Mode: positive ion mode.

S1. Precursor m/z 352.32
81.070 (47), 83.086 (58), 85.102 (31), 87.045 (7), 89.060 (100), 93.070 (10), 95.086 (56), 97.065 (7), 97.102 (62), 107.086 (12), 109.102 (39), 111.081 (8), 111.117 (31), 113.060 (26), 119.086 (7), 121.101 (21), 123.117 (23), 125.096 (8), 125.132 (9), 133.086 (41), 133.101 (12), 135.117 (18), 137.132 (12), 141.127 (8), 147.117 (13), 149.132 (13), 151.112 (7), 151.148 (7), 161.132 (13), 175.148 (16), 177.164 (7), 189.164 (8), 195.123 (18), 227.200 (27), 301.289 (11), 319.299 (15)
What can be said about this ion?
Fragments with one fitting formula: 149.132 C11H17+, 147.117 C11H15+, 137.132 C10H17+, 135.117 C10H15+, 125.132 C9H17+, 123.117 C9H15+, 121.101 C9H13+, 119.086 C9H11+, 113.060 C6H9O2+, 111.117 C8H15+, 111.081 C7H11O+, 109.102 C8H13+, 107.086 C8H11+, 97.102 C7H13+, 97.065 C6H9O+, 95.086 C7H11+, 93.070 C7H9+, 89.060 C4H9O2+, 87.045 C4H7O2+, 85.102 C6H13+, 83.086 C6H11+, 81.070 C6H9+. Commonly read as 89.060 (polyethylene glycol unit), though other structures fit. Retention time: 19.5 min.

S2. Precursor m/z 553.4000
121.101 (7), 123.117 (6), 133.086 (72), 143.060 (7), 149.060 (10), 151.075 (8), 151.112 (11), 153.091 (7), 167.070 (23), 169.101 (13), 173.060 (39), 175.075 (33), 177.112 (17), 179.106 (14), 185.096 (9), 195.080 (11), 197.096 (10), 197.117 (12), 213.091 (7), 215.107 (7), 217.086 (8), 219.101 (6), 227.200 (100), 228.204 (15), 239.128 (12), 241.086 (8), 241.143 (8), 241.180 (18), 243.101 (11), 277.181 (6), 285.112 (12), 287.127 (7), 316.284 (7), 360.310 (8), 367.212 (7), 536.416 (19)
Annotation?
Fragments with one fitting formula: 123.117 C9H15+, 121.101 C9H13+. Retention time: 19.5 min.

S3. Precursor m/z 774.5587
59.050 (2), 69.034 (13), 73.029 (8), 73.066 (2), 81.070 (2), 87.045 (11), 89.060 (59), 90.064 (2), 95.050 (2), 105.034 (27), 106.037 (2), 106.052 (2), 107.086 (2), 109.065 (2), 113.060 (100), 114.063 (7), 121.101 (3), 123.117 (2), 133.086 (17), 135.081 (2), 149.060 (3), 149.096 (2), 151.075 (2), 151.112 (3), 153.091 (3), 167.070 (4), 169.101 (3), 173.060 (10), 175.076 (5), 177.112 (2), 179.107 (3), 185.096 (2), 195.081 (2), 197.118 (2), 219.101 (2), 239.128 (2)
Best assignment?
Fragments with one fitting formula: 113.060 C6H9O2+, 89.060 C4H9O2+, 87.045 C4H7O2+, 73.029 C3H5O2+, 69.034 C4H5O+. Commonly read as 89.060 (polyethylene glycol unit), though other structures fit. Retention time: 19.5 min.

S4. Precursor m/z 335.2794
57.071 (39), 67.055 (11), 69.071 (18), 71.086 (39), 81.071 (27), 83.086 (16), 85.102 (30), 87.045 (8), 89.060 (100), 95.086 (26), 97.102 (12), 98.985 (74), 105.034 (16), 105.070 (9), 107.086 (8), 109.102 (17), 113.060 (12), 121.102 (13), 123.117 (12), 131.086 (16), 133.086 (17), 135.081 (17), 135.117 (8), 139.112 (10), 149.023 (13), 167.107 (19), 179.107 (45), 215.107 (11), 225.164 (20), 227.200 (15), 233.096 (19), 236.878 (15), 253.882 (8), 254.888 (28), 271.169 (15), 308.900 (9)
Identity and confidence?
Fragments with one fitting formula: 135.117 C10H15+, 131.086 C10H11+, 123.117 C9H15+, 121.102 C9H13+, 113.060 C6H9O2+, 109.102 C8H13+, 107.086 C8H11+, 105.070 C8H9+, 97.102 C7H13+, 95.086 C7H11+, 89.060 C4H9O2+, 87.045 C4H7O2+, 85.102 C6H13+, 83.086 C6H11+, 81.071 C6H9+, 71.086 C5H11+, 69.071 C5H9+, 67.055 C5H7+, 57.071 C4H9+. Commonly read as 89.060 (polyethylene glycol unit), though other structures fit. Retention time: 19.5 min.

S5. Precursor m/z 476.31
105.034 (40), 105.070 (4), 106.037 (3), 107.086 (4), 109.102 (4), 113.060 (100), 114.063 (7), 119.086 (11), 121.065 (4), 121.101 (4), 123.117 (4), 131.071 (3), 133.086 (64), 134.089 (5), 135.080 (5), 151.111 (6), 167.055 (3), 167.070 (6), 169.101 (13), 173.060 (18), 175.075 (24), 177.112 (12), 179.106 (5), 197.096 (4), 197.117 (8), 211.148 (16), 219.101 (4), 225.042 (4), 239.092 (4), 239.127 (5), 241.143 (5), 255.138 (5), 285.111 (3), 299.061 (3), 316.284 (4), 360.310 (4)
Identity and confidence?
Fragments with one fitting formula: 119.086 C9H11+, 113.060 C6H9O2+. Retention time: 19.5 min.

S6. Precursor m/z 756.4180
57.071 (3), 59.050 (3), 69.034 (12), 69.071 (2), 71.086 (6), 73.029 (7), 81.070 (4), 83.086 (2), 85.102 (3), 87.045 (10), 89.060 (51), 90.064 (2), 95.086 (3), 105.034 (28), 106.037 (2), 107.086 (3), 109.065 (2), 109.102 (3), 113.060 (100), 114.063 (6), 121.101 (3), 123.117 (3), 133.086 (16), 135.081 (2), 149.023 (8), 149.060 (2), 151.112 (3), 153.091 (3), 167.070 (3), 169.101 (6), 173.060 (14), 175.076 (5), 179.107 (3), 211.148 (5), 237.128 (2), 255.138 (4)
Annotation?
Fragments with one fitting formula: 113.060 C6H9O2+, 89.060 C4H9O2+, 87.045 C4H7O2+, 73.029 C3H5O2+, 71.086 C5H11+, 69.034 C4H5O+. Commonly read as 89.060 (polyethylene glycol unit), though other structures fit. Retention time: 19.5 min.

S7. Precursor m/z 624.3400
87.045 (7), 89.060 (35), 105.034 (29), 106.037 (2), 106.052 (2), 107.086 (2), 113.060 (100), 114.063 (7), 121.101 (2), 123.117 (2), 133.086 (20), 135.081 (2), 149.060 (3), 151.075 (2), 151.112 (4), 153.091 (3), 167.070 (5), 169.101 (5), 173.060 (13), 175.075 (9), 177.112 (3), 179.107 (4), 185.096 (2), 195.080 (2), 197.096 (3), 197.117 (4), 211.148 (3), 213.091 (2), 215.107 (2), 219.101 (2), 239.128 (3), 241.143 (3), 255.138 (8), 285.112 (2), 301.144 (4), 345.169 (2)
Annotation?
Fragments with one fitting formula: 113.060 C6H9O2+, 89.060 C4H9O2+, 87.045 C4H7O2+. Commonly read as 89.060 (polyethylene glycol unit), though other structures fit. Retention time: 19.7 min.

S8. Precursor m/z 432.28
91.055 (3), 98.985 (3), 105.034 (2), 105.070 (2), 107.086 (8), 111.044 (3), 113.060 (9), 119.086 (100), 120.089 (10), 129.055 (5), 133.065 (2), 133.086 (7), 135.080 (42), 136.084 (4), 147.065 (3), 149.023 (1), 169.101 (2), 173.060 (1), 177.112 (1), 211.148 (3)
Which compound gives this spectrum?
Fragments with one fitting formula: 119.086 C9H11+, 113.060 C6H9O2+, 107.086 C8H11+. Retention time: 19.7 min.

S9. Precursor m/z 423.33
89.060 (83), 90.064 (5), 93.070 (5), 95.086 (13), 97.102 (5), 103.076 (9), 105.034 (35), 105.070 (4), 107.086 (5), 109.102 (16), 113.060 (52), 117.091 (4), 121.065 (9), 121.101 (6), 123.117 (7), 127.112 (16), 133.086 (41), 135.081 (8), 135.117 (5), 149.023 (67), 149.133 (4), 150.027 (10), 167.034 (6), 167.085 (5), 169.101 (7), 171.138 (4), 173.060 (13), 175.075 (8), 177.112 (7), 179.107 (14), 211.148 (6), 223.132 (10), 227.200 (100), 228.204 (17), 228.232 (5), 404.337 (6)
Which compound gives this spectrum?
Fragments with one fitting formula: 123.117 C9H15+, 121.101 C9H13+, 113.060 C6H9O2+, 109.102 C8H13+, 107.086 C8H11+, 103.076 C5H11O2+, 95.086 C7H11+, 89.060 C4H9O2+. Commonly read as 89.060 (polyethylene glycol unit), though other structures fit. Retention time: 19.7 min.

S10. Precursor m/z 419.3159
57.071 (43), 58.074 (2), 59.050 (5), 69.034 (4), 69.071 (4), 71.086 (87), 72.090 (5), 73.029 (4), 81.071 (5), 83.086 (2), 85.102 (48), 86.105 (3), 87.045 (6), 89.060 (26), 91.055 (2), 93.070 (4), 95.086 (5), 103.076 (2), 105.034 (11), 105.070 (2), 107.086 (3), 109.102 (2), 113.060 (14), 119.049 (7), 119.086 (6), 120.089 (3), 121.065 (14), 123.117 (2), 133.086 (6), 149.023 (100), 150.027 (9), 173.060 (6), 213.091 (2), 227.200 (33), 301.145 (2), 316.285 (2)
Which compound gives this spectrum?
Fragments with one fitting formula: 121.065 C8H9O+, 119.086 C9H11+, 113.060 C6H9O2+, 89.060 C4H9O2+, 87.045 C4H7O2+, 85.102 C6H13+, 71.086 C5H11+, 57.071 C4H9+. Commonly read as 89.060 (polyethylene glycol unit), though other structures fit. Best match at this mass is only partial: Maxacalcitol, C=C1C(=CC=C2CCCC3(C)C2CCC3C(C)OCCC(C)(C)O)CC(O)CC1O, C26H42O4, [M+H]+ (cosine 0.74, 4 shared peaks). Retention time: 19.7 min.

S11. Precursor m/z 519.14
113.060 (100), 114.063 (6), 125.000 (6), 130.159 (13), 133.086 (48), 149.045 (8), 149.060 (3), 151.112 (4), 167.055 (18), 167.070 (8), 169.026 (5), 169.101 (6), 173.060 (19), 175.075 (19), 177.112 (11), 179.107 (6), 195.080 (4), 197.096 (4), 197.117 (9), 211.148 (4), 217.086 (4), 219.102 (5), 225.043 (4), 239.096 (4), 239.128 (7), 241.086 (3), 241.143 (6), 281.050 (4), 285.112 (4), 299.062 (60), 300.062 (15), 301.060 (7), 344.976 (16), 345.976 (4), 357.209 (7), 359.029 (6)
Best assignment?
Reads as metal adduct ion. This scan alone may not settle the call. Retention time: 19.8 min.

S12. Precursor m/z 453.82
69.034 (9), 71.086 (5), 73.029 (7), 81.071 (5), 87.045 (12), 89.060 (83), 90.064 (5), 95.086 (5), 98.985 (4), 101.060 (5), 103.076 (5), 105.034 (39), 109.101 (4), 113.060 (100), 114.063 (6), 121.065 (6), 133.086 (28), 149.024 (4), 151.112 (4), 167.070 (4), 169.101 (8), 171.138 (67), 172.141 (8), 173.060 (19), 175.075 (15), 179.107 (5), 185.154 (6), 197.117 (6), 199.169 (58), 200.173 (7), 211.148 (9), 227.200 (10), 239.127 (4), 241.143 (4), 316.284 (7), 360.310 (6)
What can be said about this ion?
Fragments with one fitting formula: 169.101 C13H13+, 121.065 C8H9O+, 113.060 C6H9O2+, 103.076 C5H11O2+, 101.060 C5H9O2+, 95.086 C7H11+, 89.060 C4H9O2+, 87.045 C4H7O2+, 73.029 C3H5O2+, 71.086 C5H11+, 69.034 C4H5O+. Commonly read as 89.060 (polyethylene glycol unit), though other structures fit. Retention time: 19.8 min.

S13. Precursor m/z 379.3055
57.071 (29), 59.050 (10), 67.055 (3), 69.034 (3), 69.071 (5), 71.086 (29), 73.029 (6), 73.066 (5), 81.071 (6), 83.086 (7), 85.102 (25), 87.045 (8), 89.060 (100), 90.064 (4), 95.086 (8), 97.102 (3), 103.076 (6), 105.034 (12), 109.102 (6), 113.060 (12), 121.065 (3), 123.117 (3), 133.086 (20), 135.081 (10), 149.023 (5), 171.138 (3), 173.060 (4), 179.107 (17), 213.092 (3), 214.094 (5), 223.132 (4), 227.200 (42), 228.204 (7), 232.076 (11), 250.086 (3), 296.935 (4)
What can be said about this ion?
Fragments with one fitting formula: 113.060 C6H9O2+, 109.102 C8H13+, 103.076 C5H11O2+, 95.086 C7H11+, 89.060 C4H9O2+, 87.045 C4H7O2+, 85.102 C6H13+, 83.086 C6H11+, 81.071 C6H9+, 73.066 C4H9O+, 73.029 C3H5O2+, 71.086 C5H11+, 69.071 C5H9+, 59.050 C3H7O+, 57.071 C4H9+. Commonly read as 89.060 (polyethylene glycol unit), though other structures fit. Retention time: 19.8 min.

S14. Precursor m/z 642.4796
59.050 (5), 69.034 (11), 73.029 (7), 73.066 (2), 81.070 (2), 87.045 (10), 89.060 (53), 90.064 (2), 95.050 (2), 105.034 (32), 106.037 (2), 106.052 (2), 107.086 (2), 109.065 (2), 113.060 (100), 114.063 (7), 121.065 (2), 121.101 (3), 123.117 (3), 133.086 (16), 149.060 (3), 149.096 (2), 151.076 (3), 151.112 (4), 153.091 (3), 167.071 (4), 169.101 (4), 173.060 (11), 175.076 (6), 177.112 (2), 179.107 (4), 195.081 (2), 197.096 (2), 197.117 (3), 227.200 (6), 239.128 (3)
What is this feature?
Fragments with one fitting formula: 113.060 C6H9O2+, 89.060 C4H9O2+, 87.045 C4H7O2+, 73.029 C3H5O2+, 69.034 C4H5O+, 59.050 C3H7O+. Commonly read as 89.060 (polyethylene glycol unit), though other structures fit. Retention time: 19.8 min.

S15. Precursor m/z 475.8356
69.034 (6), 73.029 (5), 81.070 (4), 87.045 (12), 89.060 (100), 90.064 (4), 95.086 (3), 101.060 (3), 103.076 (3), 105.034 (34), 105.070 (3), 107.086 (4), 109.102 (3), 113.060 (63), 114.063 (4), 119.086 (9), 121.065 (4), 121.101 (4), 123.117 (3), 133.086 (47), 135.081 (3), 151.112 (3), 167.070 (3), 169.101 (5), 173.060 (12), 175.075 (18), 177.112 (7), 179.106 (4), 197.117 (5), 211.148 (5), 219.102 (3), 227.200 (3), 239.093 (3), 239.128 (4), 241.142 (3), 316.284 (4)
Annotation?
Fragments with one fitting formula: 119.086 C9H11+, 113.060 C6H9O2+, 89.060 C4H9O2+, 87.045 C4H7O2+, 69.034 C4H5O+. Commonly read as 89.060 (polyethylene glycol unit), though other structures fit. Retention time: 19.8 min.

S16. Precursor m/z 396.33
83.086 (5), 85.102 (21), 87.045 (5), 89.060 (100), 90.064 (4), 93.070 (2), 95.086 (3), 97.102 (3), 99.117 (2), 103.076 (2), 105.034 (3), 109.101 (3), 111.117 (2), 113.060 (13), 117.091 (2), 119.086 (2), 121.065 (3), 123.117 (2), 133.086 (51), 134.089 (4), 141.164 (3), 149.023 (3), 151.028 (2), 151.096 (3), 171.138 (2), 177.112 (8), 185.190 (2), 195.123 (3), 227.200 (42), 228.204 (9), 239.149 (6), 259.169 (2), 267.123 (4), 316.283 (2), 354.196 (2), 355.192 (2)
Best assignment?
Fragments with one fitting formula: 113.060 C6H9O2+, 89.060 C4H9O2+, 87.045 C4H7O2+, 85.102 C6H13+. Commonly read as 89.060 (polyethylene glycol unit), though other structures fit. Retention time: 19.8 min.

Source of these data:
Organism: Theonella swinhoei
Mass spectrometer: Q Exactive
Preparation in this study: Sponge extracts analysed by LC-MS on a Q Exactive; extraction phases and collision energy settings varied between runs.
Title: Theonella swinhoei (white chemotype)
